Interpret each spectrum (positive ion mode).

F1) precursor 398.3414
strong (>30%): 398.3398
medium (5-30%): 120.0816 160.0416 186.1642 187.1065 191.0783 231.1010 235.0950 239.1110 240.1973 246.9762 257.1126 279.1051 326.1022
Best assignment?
Best ion formula, uncertain: C27H44NO+. Retention 5.0 min.

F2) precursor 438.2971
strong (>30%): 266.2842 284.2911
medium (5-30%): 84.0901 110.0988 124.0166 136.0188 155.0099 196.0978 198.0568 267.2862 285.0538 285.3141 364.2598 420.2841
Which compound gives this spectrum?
Likely the lipid LPE O-16:1 (C21H44NO6P, [M+H]+). Retention 6.9 min.
Peak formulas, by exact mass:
  124.0166: C2H7NO3P+
  155.0099: C3H8O5P+
  196.0978: C10H14NO3+
  266.2842: C18H36N+
  285.3141: C19H41O+
  364.2598: C18H39NO4P+ loss of C3H6O2

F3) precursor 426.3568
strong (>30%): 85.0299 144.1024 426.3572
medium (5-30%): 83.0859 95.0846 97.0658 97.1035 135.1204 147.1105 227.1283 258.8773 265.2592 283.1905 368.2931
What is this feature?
Composition C25H48NO4+; not identified further. Retention 7.3 min.

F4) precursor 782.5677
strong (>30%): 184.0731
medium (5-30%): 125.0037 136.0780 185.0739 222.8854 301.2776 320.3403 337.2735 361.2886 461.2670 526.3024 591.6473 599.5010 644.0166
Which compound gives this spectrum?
C44H81NO8P+; most likely C44H80NO8P as [M+H]+. No structure assigned. Retention 7.4 min.

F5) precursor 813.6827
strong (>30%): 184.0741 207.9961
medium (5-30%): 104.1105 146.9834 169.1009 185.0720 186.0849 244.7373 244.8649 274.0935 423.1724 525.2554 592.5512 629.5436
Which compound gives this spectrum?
Best ion formula, uncertain: C47H94N2O6P+. Retention 7.5 min.

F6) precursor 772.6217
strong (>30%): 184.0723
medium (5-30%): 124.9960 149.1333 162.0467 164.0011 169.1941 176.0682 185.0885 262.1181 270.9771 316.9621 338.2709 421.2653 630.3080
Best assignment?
Likely the lipid PC O-36:2 (C44H86NO7P, [M+H]+). Retention 7.5 min.

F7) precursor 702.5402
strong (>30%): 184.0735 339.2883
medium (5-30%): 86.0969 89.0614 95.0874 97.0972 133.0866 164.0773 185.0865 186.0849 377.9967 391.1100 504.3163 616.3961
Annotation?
Best ion formula, uncertain: C39H77NO7P+. Retention 7.8 min.

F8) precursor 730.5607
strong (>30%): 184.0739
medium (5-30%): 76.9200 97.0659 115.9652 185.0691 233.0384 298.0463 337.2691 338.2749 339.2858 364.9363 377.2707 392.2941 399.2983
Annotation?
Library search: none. Formula: undetermined. Retention 7.9 min.

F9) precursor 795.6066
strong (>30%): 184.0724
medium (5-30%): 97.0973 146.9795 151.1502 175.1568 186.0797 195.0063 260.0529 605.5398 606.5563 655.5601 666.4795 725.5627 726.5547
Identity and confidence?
A weak lead: PC O-38:5, C46H84NO7P, [M+H]+. The selected precursor is its M+1 isotope peak. Retention 8.1 min.

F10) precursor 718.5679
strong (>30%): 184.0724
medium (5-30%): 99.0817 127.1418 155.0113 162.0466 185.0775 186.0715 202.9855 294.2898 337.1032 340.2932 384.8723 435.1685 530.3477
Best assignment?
A weak lead: PC O-32:1, C40H80NO7P, [M+H]+. This scan alone may not settle the call. Retention 8.3 min.
Peak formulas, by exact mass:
  155.0113: C3H8O5P+

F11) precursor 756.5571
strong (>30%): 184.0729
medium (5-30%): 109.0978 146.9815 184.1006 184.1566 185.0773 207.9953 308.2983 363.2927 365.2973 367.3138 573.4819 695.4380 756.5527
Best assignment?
A weak lead: PC 34:3, C42H78NO8P, [M+H]+. This scan alone may not settle the call. Retention 8.3 min.
Peak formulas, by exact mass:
  363.2927: C26H37N+•
  756.5527: C42H79NO8P+ (precursor)

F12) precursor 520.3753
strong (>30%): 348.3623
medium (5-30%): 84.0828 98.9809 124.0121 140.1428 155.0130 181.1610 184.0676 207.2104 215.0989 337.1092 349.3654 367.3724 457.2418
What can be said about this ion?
Best ion formula, uncertain: C27H55NO6P+. This scan alone may not settle the call. Retention 8.4 min.

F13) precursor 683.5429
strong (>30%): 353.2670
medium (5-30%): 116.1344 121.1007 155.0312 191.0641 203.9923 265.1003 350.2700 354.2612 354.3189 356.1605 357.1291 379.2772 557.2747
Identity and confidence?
Best ion formula, uncertain: C38H76NaO8+. This scan alone may not settle the call. Retention 8.4 min.
Peak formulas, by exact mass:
  121.1007: C9H13+
  155.0312: C5H8NaO4+

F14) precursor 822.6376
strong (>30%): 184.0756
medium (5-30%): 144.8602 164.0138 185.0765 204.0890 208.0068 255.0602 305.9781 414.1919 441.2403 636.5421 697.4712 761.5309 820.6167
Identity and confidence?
C48H89NO7P+; most likely C48H88NO7P as [M+H]+. No structure assigned. Likely class: Glycerophospholipids. Retention 8.6 min.

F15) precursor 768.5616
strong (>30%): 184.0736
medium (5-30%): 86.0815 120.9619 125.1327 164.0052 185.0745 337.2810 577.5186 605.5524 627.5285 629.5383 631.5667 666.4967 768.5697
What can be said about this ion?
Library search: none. Formula: undetermined. Small ions: 125.1327 C9H17+. Retention 8.6 min.

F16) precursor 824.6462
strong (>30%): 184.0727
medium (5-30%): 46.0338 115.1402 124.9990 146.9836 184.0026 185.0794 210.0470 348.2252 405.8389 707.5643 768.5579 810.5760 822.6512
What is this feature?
A weak lead: PC O-40:4, C48H90NO7P, [M+H]+. This scan alone may not settle the call. Retention 8.7 min.
Peak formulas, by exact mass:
  124.9990: C2H6O4P+
  146.9836: C4H4O4P+

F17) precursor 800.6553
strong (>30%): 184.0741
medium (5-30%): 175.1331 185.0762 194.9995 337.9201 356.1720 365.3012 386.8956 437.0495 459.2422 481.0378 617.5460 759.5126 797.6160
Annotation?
A weak lead: PC O-38:2, C46H90NO7P, [M+H]+. This scan alone may not settle the call. Retention 8.7 min.
Peak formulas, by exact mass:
  175.1331: C9H19O3+
  617.5460: C40H73O4+

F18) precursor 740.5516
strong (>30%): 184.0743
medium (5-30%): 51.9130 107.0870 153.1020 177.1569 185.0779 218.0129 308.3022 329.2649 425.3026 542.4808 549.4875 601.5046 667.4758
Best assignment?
Best ion formula, uncertain: C40H80NNaO7P+. This scan alone may not settle the call. Retention 8.7 min.
Peak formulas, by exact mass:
  425.3026: C21H46O6P+

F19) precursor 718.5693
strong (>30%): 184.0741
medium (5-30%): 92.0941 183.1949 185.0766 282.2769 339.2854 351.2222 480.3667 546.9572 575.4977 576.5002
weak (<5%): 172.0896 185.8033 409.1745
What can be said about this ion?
A weak lead: PC O-32:1, C40H80NO7P, [M+H]+. Retention 8.7 min.

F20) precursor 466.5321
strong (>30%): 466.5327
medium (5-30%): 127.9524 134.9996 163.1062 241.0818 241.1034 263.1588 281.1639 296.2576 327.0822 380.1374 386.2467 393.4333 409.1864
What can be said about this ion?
Best ion formula, uncertain: C32H68N+. This scan alone may not settle the call. Retention 8.8 min.

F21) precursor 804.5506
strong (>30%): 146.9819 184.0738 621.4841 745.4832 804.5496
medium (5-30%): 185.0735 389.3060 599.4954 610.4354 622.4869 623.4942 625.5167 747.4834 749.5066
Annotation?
Likely the lipid PC 38:7 (C46H78NO8P, [M+H]+). Retention 9.0 min.
Peak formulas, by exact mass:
  389.3060: C25H41O3+
  745.4832: C43H70O8P+ loss of C3H9N
  747.4834: C42H70NO8P+•
  749.5066: C43H74O8P+ loss of C3H5N
  804.5496: C46H79NO8P+ (precursor)

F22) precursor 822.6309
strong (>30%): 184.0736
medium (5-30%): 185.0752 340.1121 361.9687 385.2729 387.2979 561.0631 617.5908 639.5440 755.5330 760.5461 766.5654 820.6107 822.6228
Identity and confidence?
A weak lead: PC O-40:5, C48H88NO7P, [M+H]+. This scan alone may not settle the call. Retention 9.2 min.

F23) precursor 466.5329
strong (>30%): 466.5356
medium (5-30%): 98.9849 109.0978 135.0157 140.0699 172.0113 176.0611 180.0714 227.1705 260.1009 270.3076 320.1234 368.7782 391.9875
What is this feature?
Best ion formula, uncertain: C32H68N+. This scan alone may not settle the call. Retention 9.3 min.

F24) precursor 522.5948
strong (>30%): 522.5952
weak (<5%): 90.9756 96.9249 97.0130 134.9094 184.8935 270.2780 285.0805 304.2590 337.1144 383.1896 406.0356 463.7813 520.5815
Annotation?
Best ion formula, uncertain: C36H76N+. This scan alone may not settle the call. Retention 9.4 min.

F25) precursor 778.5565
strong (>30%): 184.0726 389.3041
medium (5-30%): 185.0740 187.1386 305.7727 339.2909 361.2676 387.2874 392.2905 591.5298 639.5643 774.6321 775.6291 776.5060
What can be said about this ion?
A weak lead: PS 35:0, C41H80NO10P, [M+H]+. Retention 9.4 min.
Peak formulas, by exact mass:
  339.2909: C21H39O3+
  387.2874: C25H39O3+
  389.3041: C25H41O3+
  392.2905: C20H43NO4P+

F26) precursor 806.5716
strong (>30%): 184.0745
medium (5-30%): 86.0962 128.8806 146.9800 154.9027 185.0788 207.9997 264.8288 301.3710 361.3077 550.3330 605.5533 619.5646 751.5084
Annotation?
C46H81NO8P+; most likely C46H80NO8P as [M+H]+. No structure assigned. Retention 9.5 min.
Peak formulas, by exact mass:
  86.0962: C5H12N+
  207.9997: C5H7NO6P+
  361.3077: C24H41O2+
  619.5646: C40H75O4+

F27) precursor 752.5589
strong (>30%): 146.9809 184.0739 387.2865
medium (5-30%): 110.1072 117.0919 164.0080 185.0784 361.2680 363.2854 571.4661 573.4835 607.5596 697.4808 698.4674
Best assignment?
Best ion formula, uncertain: C43H79NO7P+. Retention 9.5 min.
Peak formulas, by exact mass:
  117.0919: C6H13O2+
  387.2865: C25H39O3+
  573.4835: C37H65O4+

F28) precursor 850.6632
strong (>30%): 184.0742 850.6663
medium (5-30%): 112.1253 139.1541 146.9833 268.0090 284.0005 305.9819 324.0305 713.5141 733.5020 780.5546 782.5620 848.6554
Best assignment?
Best ion formula, uncertain: C50H93NO7P+. This scan alone may not settle the call. Retention 9.6 min.

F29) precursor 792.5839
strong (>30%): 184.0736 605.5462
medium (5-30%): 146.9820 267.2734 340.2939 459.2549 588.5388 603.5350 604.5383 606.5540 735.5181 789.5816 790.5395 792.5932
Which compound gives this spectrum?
A weak lead: PC O-38:6, C46H82NO7P, [M+H]+. This scan alone may not settle the call. Retention 9.6 min.
Peak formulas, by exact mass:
  603.5350: C39H71O4+
  604.5383: C35H75NO4P+
  606.5540: C35H77NO4P+
  735.5181: C42H74NO7P+•
  792.5932: C46H83NO7P+ (precursor)

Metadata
Sample origin: Homo sapiens
Instrument: maXis
Sample metadata: material: sputum; method: C18 reversed-phase, positive ESI, maXis qTOF
Title: Cross Sectional CF Sputum Samples
